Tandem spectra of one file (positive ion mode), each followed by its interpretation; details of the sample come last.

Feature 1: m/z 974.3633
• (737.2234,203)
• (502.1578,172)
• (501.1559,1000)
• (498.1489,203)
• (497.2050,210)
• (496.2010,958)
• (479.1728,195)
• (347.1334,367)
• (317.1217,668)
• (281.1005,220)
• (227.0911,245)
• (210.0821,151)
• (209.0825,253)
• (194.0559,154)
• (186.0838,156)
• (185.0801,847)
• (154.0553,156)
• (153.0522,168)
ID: Ion C40H64NO26+, likely [2M+NH4]+ of C20H30O13; structure open. This ion alone may not settle the call. Eluted at 2.3 min.
Peak formulas, by exact mass: 347.1334 = C15H23O9+; 317.1217 = C14H21O8+; 281.1005 = C14H17O6+; 227.0911 = C11H15O5+; 185.0801 = C9H13O4+; 153.0522 = C8H9O3+

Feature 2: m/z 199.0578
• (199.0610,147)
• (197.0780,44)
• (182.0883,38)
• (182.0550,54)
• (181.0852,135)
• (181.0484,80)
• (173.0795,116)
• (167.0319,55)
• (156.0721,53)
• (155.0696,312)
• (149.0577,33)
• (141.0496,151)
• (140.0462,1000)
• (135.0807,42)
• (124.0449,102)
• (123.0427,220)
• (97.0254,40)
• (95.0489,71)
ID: [M+H]+ of C9H10O5; a weak lead is Syringic acid, COc1cc(C(=O)O)cc(OC)c1O or something close to it. Class: Benzene and substituted derivatives. Eluted at 2.3 min.
Chance of each structure for C9H10O5 [M+H]+: Syringic acid, COc1cc(C(=O)O)cc(OC)c1O, p=32%; 3-Hydroxy-4,5-dimethoxybenzoic acid, COc1cc(C(=O)O)cc(O)c1OC, p=20%; other, p=48%
Peak formulas, by exact mass: 199.0610 = C9H11O5+ (precursor); 181.0484 = C9H9O4+ (H2O lost); 167.0319 = C8H7O4+ (CH4O lost); 155.0696 = C8H11O3+ (CO2 lost); 123.0427 = C7H7O2+ (C2H4O3 lost); 95.0489 = C6H7O+ (C3H4O4 lost)

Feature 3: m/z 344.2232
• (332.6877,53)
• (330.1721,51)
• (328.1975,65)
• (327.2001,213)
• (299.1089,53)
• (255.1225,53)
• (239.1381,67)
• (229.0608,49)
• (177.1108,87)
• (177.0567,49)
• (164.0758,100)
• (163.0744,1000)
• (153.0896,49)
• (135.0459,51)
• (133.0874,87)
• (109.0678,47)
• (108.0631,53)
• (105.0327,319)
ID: Ion formula probably C21H30NO3+. Eluted at 2.3 min.
Peak formulas, by exact mass: 163.0744 = C10H11O2+ (C11H19NO lost); 153.0896 = C9H13O2+ (C12H17NO lost); 108.0631 = C3H10NO3+; 105.0327 = C7H5O+

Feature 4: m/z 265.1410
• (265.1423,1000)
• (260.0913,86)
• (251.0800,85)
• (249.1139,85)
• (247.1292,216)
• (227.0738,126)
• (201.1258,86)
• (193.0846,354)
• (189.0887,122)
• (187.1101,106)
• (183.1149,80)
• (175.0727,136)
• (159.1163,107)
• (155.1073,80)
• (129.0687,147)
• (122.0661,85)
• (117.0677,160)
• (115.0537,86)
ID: Ion formula probably C15H21O4+. A better scan would help confirm this. Eluted at 2.5 min.
Chance of each structure for C15H20O4 [M+H]+: Michelenolide, C=C1C(=O)OC2C1CCC1(C)OC1CCC1(C)OC21, p=15%; 14-Hydroxy-Parthenolide, C=C1C(=O)OC2C1CCC(CO)=CCCC1(C)OC21, p=4%; other, p=81%
Peak formulas, by exact mass: 265.1423 = C15H21O4+ (precursor); 247.1292 = C15H19O3+ (H2O lost); 201.1258 = C14H17O+ (CH2O2 + H2O lost); 193.0846 = C11H13O3+ (C4H8O lost); 189.0887 = C12H13O2+ (C3H8O2 lost); 187.1101 = C13H15O+ (C2H6O3 lost); 183.1149 = C14H15+ (CH6O4 lost); 175.0727 = C11H11O2+ (C4H10O2 lost); 159.1163 = C12H15+ (C3H6O4 lost); 155.1073 = C9H15O2+ (C6H6O2 lost); 129.0687 = C10H9+ (C5H12O4 lost); 117.0677 = C9H9+ (C6H12O4 lost); 115.0537 = C9H7+ (C6H14O4 lost)

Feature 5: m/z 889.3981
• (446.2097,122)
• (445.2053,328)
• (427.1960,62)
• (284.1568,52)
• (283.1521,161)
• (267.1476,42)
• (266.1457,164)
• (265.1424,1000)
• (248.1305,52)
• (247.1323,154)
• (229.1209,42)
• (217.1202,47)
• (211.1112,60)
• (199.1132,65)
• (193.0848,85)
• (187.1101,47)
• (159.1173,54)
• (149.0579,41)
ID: Ion formula probably C42H65O20+. Eluted at 2.5 min.
Peak formulas, by exact mass: 445.2053 = C21H33O10+; 427.1960 = C21H31O9+; 283.1521 = C15H23O5+; 265.1424 = C15H21O4+; 247.1323 = C15H19O3+; 229.1209 = C15H17O2+; 217.1202 = C14H17O2+; 211.1112 = C15H15O+; 193.0848 = C11H13O3+; 187.1101 = C13H15O+; 159.1173 = C12H15+; 149.0579 = C9H9O2+

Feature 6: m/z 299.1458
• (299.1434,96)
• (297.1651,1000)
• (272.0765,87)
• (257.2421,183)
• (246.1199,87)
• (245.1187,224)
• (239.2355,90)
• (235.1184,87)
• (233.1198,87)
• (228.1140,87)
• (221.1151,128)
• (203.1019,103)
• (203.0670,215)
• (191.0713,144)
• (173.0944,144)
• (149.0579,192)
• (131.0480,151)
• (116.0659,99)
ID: Ion formula probably C15H23O6+. A better scan would help confirm this. Much of the strong signal is not assigned to this ion. Eluted at 2.5 min.

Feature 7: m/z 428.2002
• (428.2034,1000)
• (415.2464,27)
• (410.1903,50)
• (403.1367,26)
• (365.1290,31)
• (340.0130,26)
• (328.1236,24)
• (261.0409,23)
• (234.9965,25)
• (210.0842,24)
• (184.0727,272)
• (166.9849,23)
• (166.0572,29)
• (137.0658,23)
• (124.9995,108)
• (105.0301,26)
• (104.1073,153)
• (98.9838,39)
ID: A weak lead: LPC 9:1;O2, C17H34NO9P, [M+H]+. A better scan would help confirm this. Eluted at 2.5 min.
Peak formulas, by exact mass: 428.2034 = C17H35NO9P+ (precursor); 410.1903 = C17H33NO8P+ (H2O lost); 234.9965 = C7H8O7P+ (C10H27NO2 lost); 124.9995 = C2H6O4P+; 104.1073 = C5H14NO+; 98.9838 = H4O4P+

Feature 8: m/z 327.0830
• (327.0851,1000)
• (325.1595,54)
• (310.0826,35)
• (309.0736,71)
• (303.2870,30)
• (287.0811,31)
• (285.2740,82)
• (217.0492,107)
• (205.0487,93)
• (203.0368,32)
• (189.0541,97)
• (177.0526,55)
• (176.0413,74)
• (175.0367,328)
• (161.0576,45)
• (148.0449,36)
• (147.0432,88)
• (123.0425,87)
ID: Ion formula probably C18H15O6+. A better scan would help confirm this. Eluted at 2.6 min.
Peak formulas, by exact mass: 327.0851 = C18H15O6+ (precursor); 309.0736 = C18H13O5+ (H2O lost); 217.0492 = C12H9O4+ (C6H6O2 lost); 205.0487 = C11H9O4+ (C7H6O2 lost); 189.0541 = C11H9O3+ (C7H6O3 lost); 177.0526 = C10H9O3+ (C8H6O3 lost); 175.0367 = C10H7O3+ (C8H8O3 lost); 161.0576 = C10H9O2+ (C8H6O4 lost); 147.0432 = C9H7O2+ (C9H8O4 lost); 123.0425 = C7H7O2+

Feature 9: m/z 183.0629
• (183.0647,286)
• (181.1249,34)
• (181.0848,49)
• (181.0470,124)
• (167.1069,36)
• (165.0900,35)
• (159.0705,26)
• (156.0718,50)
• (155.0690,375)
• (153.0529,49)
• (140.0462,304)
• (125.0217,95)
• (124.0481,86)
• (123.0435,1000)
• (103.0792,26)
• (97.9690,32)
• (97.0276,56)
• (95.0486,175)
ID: Tentatively Syringaldehyde, COc1cc(C=O)cc(OC)c1O (C9H10O4, [M+H]+). Eluted at 2.6 min.
Chance of each structure for C9H10O4 [M+H]+: Syringaldehyde, COc1cc(C=O)cc(OC)c1O, p=68%; other, p=32%
Peak formulas, by exact mass: 183.0647 = C9H11O4+ (precursor); 155.0690 = C8H11O3+ (CO lost); 153.0529 = C8H9O3+ (CH2O lost); 125.0217 = C6H5O3+ (C3H6O lost); 123.0435 = C7H7O2+ (C2H4O2 lost); 97.0276 = C5H5O2+ (C4H6O2 lost); 95.0486 = C6H7O+ (C3H4O3 lost)

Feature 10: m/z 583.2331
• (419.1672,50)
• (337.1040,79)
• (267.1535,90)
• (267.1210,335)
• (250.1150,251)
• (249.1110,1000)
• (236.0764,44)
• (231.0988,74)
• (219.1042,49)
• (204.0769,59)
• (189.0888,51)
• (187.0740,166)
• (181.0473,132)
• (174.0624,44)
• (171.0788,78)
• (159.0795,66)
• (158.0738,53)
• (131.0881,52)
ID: Ion C28H39O13+, likely [M+H]+ of C28H38O13; structure open. Class: Lignan glycosides. Eluted at 2.7 min.
Chance of each structure for C28H38O13 [M+H]+: Lyoniresinol 9'-glucoside, COc1cc(C2c3c(cc(OC)c(O)c3OC)CC(CO)C2COC2OC(CO)C(O)C(O)C2O)cc(OC)c1O, p=19%; other, p=81%
Peak formulas, by exact mass: 419.1672 = C22H27O8+ (C6H12O5 lost); 267.1210 = C14H19O5+; 249.1110 = C14H17O4+; 231.0988 = C14H15O3+; 189.0888 = C12H13O2+; 187.0740 = C12H11O2+; 181.0473 = C9H9O4+; 171.0788 = C12H11O+; 159.0795 = C11H11O+

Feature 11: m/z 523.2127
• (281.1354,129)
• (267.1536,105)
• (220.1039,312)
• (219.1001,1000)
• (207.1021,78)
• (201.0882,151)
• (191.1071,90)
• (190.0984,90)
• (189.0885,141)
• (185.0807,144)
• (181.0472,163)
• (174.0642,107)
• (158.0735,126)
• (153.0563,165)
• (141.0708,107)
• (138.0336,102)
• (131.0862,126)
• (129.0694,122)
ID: Ion C26H35O11+, likely [M+H]+ of C26H34O11; structure open. Eluted at 2.7 min.
Chance of each structure for C26H34O11 [M+H]+: Isolariciresinol 9'-O-glucoside, COc1cc(C2c3cc(O)c(OC)cc3CC(CO)C2COC2OC(CO)C(O)C(O)C2O)ccc1O, p=21%; Isolariciresinol 9-O-glucoside, COc1cc(C2c3cc(O)c(OC)cc3CC(COC3OC(CO)C(O)C(O)C3O)C2CO)ccc1O, p=12%; other, p=67%
Peak formulas, by exact mass: 281.1354 = C15H21O5+; 219.1001 = C13H15O3+; 207.1021 = C12H15O3+; 201.0882 = C13H13O2+; 191.1071 = C12H15O2+; 189.0885 = C12H13O2+; 185.0807 = C9H13O4+; 181.0472 = C9H9O4+; 141.0708 = C11H9+; 131.0862 = C10H11+; 129.0694 = C10H9+

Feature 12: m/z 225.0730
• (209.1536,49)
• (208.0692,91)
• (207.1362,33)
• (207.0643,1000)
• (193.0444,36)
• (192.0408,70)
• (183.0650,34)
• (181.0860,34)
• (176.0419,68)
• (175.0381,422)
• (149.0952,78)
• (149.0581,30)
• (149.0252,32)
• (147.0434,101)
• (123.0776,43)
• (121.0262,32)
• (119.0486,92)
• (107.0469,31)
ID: [M+H]+ of C11H12O5, probably Sinapic acid, COc1cc(C=CC(=O)O)cc(OC)c1O. Eluted at 2.8 min.
Chance of each structure for C11H12O5 [M+H]+: Sinapic acid, COc1cc(C=CC(=O)O)cc(OC)c1O, p=82%; other, p=18%
Peak formulas, by exact mass: 207.0643 = C11H11O4+ (H2O lost); 175.0381 = C10H7O3+ (CH6O2 lost); 147.0434 = C9H7O2+ coumaroyl acylium; 119.0486 = C8H7O+ (C3H6O4 lost)

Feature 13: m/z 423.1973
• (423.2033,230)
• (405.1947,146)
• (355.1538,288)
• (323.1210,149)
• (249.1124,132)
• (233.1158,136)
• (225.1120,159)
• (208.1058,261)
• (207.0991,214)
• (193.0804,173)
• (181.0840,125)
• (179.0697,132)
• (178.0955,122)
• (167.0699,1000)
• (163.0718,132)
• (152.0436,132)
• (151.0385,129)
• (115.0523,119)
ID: Ion formula probably C22H31O8+. A better scan would help confirm this. Eluted at 2.8 min.
Chance of each structure for C22H30O8 [M+H]+: 5,5'-Dimethoxysecoisolariciresinol, COc1cc(CC(CO)C(CO)Cc2cc(OC)c(O)c(OC)c2)cc(OC)c1O, p=26%; other, p=74%
Peak formulas, by exact mass: 423.2033 = C22H31O8+ (precursor); 355.1538 = C21H23O5+ (CH8O3 lost); 249.1124 = C14H17O4+ (C8H14O4 lost); 233.1158 = C14H17O3+ (C8H14O5 lost); 225.1120 = C12H17O4+ (C10H14O4 lost); 207.0991 = C12H15O3+; 181.0840 = C10H13O3+; 179.0697 = C10H11O3+; 167.0699 = C9H11O3+; 151.0385 = C8H7O3+; 115.0523 = C9H7+

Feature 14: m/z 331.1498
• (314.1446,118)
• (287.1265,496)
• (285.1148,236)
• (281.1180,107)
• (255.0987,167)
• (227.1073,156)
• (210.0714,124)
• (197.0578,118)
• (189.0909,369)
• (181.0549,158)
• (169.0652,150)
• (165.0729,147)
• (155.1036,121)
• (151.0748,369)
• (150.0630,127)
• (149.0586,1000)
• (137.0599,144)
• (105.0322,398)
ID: Ion formula probably C19H23O5+. A better scan would help confirm this. Eluted at 2.8 min.
Peak formulas, by exact mass: 287.1265 = C17H19O4+ (C2H4O lost); 281.1180 = C18H17O3+ (CH6O2 lost); 255.0987 = C16H15O3+ (C3H8O2 lost); 227.1073 = C15H15O2+ (C4H8O3 lost); 197.0578 = C13H9O2+ (C6H14O3 lost); 189.0909 = C12H13O2+ (C7H10O3 lost); 169.0652 = C12H9O+ (C7H14O4 lost); 165.0729 = C6H13O5+ (C13H10 lost); 151.0748 = C9H11O2+ (C10H12O3 lost); 149.0586 = C9H9O2+ (C10H14O3 lost); 137.0599 = C8H9O2+ (C11H14O3 lost); 105.0322 = C7H5O+

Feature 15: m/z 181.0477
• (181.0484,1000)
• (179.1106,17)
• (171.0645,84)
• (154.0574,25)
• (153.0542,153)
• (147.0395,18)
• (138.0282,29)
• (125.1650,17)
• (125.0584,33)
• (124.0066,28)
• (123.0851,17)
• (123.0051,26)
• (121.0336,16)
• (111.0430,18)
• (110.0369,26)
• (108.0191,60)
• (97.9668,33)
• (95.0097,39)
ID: Composition C9H9O4+; not identified further. A better scan would help confirm this. Eluted at 2.8 min.

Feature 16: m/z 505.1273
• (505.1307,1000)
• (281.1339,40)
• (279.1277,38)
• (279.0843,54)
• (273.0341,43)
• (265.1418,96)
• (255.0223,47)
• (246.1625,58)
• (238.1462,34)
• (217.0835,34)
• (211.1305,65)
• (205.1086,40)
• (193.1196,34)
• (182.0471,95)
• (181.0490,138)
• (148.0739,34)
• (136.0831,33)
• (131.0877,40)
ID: Ion formula probably C22H26NaO12+. This ion alone may not settle the call. Eluted at 2.8 min.
Peak formulas, by exact mass: 505.1307 = C22H26NaO12+ (precursor); 255.0223 = C12H8NaO5+; 181.0490 = C9H9O4+

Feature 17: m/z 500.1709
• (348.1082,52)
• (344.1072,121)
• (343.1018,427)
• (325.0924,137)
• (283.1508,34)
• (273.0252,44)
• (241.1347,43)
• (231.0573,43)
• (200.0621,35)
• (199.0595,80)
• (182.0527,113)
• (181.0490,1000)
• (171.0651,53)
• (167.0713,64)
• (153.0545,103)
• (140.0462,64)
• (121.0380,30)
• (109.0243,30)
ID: Ion C22H30NO12+, likely [M+NH4]+ of C22H26O12; structure open. A better scan would help confirm this. Eluted at 2.8 min.
Chance of each structure for C22H26O12 [M+NH4]+: 4-Hydroxy-2-methoxyphenol 1-O-(6-O-syringoyl)glucoside, COc1cc(O)ccc1OC1OC(COC(=O)c2cc(OC)c(O)c(OC)c2)C(O)C(O)C1O, p=27%; COc1cc(OC2OC(COC(=O)c3cc(OC)c(O)c(OC)c3)C(O)C(O)C2O)ccc1O, p=10%; COc1ccc(OC2OC(COC(=O)c3cc(OC)c(O)c(OC)c3)C(O)C(O)C2O)c(O)c1, p=6%; other, p=57%
Peak formulas, by exact mass: 343.1018 = C15H19O9+ (C7H11NO3 lost); 325.0924 = C15H17O8+ (C7H13NO4 lost); 199.0595 = C9H11O5+; 181.0490 = C9H9O4+; 171.0651 = C8H11O4+; 153.0545 = C8H9O3+

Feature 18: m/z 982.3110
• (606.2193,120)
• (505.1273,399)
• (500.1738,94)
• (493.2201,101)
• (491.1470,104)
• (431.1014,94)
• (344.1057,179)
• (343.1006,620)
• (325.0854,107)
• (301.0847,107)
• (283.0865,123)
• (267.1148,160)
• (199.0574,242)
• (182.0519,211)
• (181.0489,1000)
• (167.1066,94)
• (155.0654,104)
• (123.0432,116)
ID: Ion C44H56NO24+, likely [2M+NH4]+ of C22H26O12; structure open. This ion alone may not settle the call. Eluted at 2.8 min.
Peak formulas, by exact mass: 343.1006 = C15H19O9+; 325.0854 = C22H13O3+; 301.0847 = C20H13O3+; 267.1148 = C21H15+; 199.0574 = C9H11O5+; 181.0489 = C9H9O4+; 167.1066 = C10H15O2+; 123.0432 = C7H7O2+

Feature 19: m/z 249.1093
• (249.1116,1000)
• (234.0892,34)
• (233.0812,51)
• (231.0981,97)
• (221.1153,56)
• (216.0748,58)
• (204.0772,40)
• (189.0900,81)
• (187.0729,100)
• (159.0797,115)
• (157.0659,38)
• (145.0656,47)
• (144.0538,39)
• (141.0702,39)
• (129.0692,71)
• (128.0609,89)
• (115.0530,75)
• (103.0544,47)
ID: Ion formula probably C14H17O4+. A better scan would help confirm this. Eluted at 2.8 min.
Peak formulas, by exact mass: 249.1116 = C14H17O4+ (precursor); 233.0812 = C13H13O4+ (CH4 lost); 231.0981 = C14H15O3+ (H2O lost); 221.1153 = C13H17O3+ (CO lost); 189.0900 = C12H13O2+ (C2H4O2 lost); 187.0729 = C12H11O2+ (C2H6O2 lost); 159.0797 = C11H11O+ (C3H6O3 lost); 145.0656 = C10H9O+ (C4H8O3 lost); 141.0702 = C11H9+ (C3H8O4 lost); 129.0692 = C10H9+ (C4H8O4 lost); 115.0530 = C9H7+ (C5H10O4 lost); 103.0544 = C8H7+ (C6H10O4 lost)

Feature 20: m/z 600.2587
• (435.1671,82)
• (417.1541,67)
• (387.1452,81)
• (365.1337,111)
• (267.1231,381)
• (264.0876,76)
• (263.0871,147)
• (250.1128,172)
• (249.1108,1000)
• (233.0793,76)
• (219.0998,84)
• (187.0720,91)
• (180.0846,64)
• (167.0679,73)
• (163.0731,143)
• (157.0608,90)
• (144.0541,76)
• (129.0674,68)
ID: Ion formula probably C28H42NO13+. Eluted at 2.8 min.
Chance of each structure for C28H38O13 [M+NH4]+: Lyoniresinol 9'-glucoside, COc1cc(C2c3c(cc(OC)c(O)c3OC)CC(CO)C2COC2OC(CO)C(O)C(O)C2O)cc(OC)c1O, p=30%; Lyoniresinol 9-glucoside, COc1cc(C2c3c(cc(OC)c(O)c3OC)CC(COC3OC(CO)C(O)C(O)C3O)C2CO)cc(OC)c1O, p=7%; other, p=63%
Peak formulas, by exact mass: 417.1541 = C15H29O13+ (C13H13N lost); 387.1452 = C14H27O12+; 267.1231 = C14H19O5+; 264.0876 = C13H14NO5+; 249.1108 = C14H17O4+; 233.0793 = C13H13O4+; 219.0998 = C13H15O3+; 180.0846 = C6H14NO5+; 167.0679 = C9H11O3+; 163.0731 = C10H11O2+; 129.0674 = C10H9+

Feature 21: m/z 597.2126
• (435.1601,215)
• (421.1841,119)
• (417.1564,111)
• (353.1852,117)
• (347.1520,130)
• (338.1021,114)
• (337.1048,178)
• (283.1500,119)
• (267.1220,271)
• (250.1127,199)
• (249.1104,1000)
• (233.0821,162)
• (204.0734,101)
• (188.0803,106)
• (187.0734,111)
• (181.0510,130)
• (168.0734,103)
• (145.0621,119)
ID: Ion C28H37O14+, likely [M+H]+ of C28H36O14; structure open. A better scan would help confirm this. Eluted at 2.8 min.
Peak formulas, by exact mass: 435.1601 = C22H27O9+ (C6H10O5 lost); 421.1841 = C22H29O8+ (C6H8O6 lost); 353.1852 = C26H25O+; 347.1520 = C12H27O11+; 283.1500 = C15H23O5+; 267.1220 = C14H19O5+; 249.1104 = C14H17O4+; 233.0821 = C13H13O4+; 187.0734 = C12H11O2+; 145.0621 = C10H9O+

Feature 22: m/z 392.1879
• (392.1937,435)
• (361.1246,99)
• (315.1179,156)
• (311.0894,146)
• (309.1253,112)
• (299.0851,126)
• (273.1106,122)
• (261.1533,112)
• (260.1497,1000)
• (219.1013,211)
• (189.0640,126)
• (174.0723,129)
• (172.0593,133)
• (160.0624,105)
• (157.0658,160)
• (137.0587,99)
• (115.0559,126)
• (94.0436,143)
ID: Ion C18H26N5O5+, likely [M+H]+ of C18H25N5O5; structure open. A better scan would help confirm this. Eluted at 2.9 min.
Chance of each structure for C18H25N5O5 [M+H]+: CCCCCC(O)c1cnc2c3ncn(C4OC(CO)C(O)C4O)c3ncn12 (in silico), p=16%; CCCCCC(O)C#Cc1nc(N)c2ncn(C3OC(CO)C(O)C3O)c2n1, p=9%; other, p=75%
Peak formulas, by exact mass: 392.1937 = C18H26N5O5+ (precursor); 260.1497 = C13H18N5O+ (C5H8O4 lost); 219.1013 = C13H15O3+ (C5H11N5O2 lost); 189.0640 = C10H9N2O2+; 157.0658 = C11H9O+; 137.0587 = C8H9O2+

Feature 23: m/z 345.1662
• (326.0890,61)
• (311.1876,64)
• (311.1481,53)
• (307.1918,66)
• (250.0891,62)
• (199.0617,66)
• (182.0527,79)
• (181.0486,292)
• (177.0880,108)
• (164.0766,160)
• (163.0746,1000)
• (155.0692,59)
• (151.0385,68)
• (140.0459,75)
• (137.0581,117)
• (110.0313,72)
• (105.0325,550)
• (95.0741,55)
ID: Ion formula probably C20H25O5+. A better scan would help confirm this. Eluted at 2.9 min.
Chance of each structure: Secoisolariciresinol, COc1cc(CC(CO)C(CO)Cc2ccc(O)c(OC)c2)ccc1O as [M+H-H2O]+, p=6%; 3,4-Divanillyltetrahydrofuran, COc1cc(CC2COCC2Cc2ccc(O)c(OC)c2)ccc1O as [M+H]+, p=5%; other, p=89%
Peak formulas, by exact mass: 181.0486 = C9H9O4+ (C11H16O lost); 177.0880 = C11H13O2+ (C9H12O3 lost); 163.0746 = C10H11O2+ (C10H14O3 lost); 155.0692 = C8H11O3+ (C12H14O2 lost); 151.0385 = C8H7O3+ (C12H18O2 lost); 137.0581 = C8H9O2+; 105.0325 = C7H5O+

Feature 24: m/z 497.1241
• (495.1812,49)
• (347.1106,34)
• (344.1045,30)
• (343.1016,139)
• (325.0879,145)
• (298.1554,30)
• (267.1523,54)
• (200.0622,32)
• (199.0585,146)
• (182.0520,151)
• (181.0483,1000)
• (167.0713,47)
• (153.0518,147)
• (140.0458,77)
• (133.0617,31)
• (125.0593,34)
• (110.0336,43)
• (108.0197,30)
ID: [M+H]+ of C22H24O13; a weak lead is COc1cc(C(=O)OCC2OC(Oc3cc(C(=O)O)ccc3O)C(O)C(O)C2O)cc(OC)c1O or something close to it. Eluted at 2.9 min.
Peak formulas, by exact mass: 343.1016 = C15H19O9+ (C7H6O4 lost); 325.0879 = C15H17O8+ (C7H8O5 lost); 199.0585 = C9H11O5+; 181.0483 = C9H9O4+; 167.0713 = C9H11O3+

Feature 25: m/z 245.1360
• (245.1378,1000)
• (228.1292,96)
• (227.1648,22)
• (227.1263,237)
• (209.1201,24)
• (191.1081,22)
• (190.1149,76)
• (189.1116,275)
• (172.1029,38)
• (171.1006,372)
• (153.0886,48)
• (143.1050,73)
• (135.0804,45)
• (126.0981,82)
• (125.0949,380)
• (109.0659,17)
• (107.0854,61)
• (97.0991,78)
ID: Composition C12H21O5+; not identified further. Eluted at 2.9 min.
Peak formulas, by exact mass: 245.1378 = C12H21O5+ (precursor); 227.1263 = C12H19O4+ (H2O lost); 189.1116 = C9H17O4+ (C3H4O lost); 171.1006 = C9H15O3+ (C3H6O2 lost); 153.0886 = C9H13O2+ (C3H8O3 lost); 143.1050 = C8H15O2+ (C4H6O3 lost); 135.0804 = C9H11O+ (C3H10O4 lost); 125.0949 = C8H13O+ (C4H8O4 lost); 109.0659 = C7H9O+ (C5H12O4 lost); 107.0854 = C8H11+ (C4H10O5 lost); 97.0991 = C7H13+ (C5H8O5 lost)

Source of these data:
Species: Homo sapiens
Instrument: maXis
Study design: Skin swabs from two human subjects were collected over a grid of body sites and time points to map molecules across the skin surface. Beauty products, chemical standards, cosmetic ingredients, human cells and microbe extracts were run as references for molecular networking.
Material: skin swab
Study: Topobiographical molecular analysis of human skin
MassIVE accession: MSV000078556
